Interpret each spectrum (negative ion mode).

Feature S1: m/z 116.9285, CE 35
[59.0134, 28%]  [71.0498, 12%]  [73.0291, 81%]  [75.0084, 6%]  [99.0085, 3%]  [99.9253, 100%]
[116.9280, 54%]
No confident formula. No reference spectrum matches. The spectrum may be mixed. RT 564 s.

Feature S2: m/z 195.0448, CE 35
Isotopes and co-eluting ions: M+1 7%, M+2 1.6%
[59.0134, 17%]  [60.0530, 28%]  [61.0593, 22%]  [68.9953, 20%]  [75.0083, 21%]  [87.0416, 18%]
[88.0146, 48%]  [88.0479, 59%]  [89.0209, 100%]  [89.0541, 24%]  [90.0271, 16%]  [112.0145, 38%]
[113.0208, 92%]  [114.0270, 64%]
By mass alone: 75.0083 C2H3O3-, 59.0134 C2H3O2-. No confident formula. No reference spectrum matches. RT 565 s.

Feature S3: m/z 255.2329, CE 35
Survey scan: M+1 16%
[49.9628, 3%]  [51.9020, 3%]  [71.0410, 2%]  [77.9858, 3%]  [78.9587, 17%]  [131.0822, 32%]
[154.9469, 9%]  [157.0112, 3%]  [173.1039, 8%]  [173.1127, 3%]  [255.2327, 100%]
Ion formula probably C16H31O2-. RT 565 s.

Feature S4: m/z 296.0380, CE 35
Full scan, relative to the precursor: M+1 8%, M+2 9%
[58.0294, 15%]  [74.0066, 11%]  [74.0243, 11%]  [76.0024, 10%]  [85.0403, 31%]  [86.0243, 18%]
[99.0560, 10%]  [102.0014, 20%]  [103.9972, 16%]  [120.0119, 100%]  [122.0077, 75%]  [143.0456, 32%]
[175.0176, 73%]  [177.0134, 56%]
[M-H]- of C8H15N3O5S2; probably Cystinylglycine, NC(CSSCC(N)C(=O)NCC(=O)O)C(=O)O or a near isomer. Likely class: Carboxylic acids and derivatives. RT 566 s.
Peak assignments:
  175.0176: C5H7N2O3S-
  143.0456: C5H7N2O3-
  120.0119: C3H6NO2S-
  102.0014: C3H4NOS-
  99.0560: C4H7N2O-
  86.0243: C3H4NO2-
  85.0403: C3H5N2O-
  74.0243: C2H4NO2-
  74.0066: C2H4NS-
  58.0294: C2H4NO-
Structure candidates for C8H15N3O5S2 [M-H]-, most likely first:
  Cystinylglycine, NC(CSSCC(N)C(=O)NCC(=O)O)C(=O)O, p=46%
  something else, p=54%

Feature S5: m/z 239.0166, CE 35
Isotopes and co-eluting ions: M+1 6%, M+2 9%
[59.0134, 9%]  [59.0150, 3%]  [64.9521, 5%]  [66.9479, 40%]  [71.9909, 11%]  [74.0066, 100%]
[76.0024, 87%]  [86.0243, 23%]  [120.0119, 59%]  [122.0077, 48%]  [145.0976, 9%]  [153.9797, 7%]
[M-H]- of C6H12N2O4S2, probably Cystine, NC(CSSCC(N)C(=O)O)C(=O)O. Likely class: Carboxylic acids and derivatives. RT 566 s.
Peak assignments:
  120.0119: C3H6NO2S-
  86.0243: C3H4NO2-
  74.0066: C2H4NS-
  71.9909: C2H2NS-
  64.9521: HS2-
  59.0134: C2H3O2- acetate or sugar cross-ring ion
Structure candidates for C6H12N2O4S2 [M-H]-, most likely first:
  Cystine, NC(CSSCC(N)C(=O)O)C(=O)O, p=73%
  something else, p=27%

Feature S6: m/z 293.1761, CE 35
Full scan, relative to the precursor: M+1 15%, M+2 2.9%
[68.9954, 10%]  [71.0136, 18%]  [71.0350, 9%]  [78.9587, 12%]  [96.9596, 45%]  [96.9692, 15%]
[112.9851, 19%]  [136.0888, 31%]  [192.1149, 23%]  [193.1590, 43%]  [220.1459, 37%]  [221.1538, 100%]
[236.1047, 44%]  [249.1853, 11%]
[M-H]- of C17H26O4; probably CC(C)(C)C1=CC(O)(CCC(=O)O)C=C(C(C)(C)C)C1=O or a near isomer. Likely class: Prenol lipids. RT 566 s.
Peak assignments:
  249.1853: C16H25O2- (loss of CO2)
  236.1047: C13H16O4-•
  221.1538: C14H21O2- (loss of C3H4O2)
  220.1459: C14H20O2-•
  193.1590: C13H21O-
  192.1149: C12H16O2-•
  136.0888: C9H12O-•
  71.0136: C3H3O2-
Structure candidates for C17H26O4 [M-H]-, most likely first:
  CC(C)(C)C1=CC(O)(CCC(=O)O)C=C(C(C)(C)C)C1=O, p=43%
  something else, p=57%

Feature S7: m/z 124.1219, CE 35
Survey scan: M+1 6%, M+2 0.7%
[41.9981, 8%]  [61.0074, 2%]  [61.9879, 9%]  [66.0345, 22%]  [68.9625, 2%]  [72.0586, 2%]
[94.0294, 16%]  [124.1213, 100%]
No confident formula. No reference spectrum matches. RT 567 s.

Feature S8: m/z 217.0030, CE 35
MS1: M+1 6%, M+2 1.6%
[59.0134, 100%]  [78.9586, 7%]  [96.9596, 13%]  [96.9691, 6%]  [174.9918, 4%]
Likely inorganic or metal-containing ion. This scan alone may not settle the call. RT 567 s.

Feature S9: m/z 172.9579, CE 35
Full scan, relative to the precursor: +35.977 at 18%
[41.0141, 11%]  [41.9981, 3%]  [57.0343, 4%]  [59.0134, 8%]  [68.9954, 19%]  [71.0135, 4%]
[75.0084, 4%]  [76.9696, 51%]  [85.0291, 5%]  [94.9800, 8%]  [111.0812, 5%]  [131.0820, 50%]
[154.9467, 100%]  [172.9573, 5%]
Losses from the precursor: H2O to 154.9467. No confident formula. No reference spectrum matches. RT 567 s.

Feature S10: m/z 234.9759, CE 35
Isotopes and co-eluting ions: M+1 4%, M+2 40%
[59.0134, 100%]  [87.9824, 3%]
By mass alone: 59.0134 C2H3O2-. Ranked ion formulas (unconfirmed): C6H4ClN2O6- (48% of fragment height). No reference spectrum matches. RT 568 s.

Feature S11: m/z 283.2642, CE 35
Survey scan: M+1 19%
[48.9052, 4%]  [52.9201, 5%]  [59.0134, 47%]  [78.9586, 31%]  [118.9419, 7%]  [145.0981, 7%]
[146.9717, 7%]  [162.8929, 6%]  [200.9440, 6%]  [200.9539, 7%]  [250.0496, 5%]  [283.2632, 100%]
[M-H]- of C18H36O2; a weak lead is stearic acid, CCCCCCCCCCCCCCCCCC(=O)O or something close to it. RT 568 s.

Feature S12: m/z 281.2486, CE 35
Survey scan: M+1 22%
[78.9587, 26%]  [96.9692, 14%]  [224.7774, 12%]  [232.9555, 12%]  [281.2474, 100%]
Ion formula probably C18H33O2-. RT 568 s.

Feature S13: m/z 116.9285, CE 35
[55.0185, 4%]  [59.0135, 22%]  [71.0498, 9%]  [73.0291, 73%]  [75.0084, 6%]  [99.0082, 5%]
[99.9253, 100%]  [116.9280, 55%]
No confident formula. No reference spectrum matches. RT 569 s.

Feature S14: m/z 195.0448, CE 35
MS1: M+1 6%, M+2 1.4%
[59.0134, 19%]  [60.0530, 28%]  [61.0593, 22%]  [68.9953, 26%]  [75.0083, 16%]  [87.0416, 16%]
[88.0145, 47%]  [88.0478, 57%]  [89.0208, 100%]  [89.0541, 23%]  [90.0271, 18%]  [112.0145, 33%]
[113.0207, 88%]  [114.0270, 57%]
By mass alone: 75.0083 C2H3O3-, 59.0134 C2H3O2-. No confident formula. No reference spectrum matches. RT 569 s.

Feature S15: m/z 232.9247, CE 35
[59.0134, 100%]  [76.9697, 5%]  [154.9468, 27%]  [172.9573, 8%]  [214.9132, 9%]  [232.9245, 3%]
Likely inorganic or metal-containing ion. This scan alone may not settle the call. The spectrum may be mixed. RT 569 s.

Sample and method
Source: Homo sapiens
MS platform: Thermo Orbitrap Fusion Lumos Tribrid
Preparation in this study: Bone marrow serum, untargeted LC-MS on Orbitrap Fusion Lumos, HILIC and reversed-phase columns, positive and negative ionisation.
Material: bone marrow serum
Time: day 28 after CAR T infusion
Treatment: CD19 CAR T cell therapy
Method: HILIC negative
Clinical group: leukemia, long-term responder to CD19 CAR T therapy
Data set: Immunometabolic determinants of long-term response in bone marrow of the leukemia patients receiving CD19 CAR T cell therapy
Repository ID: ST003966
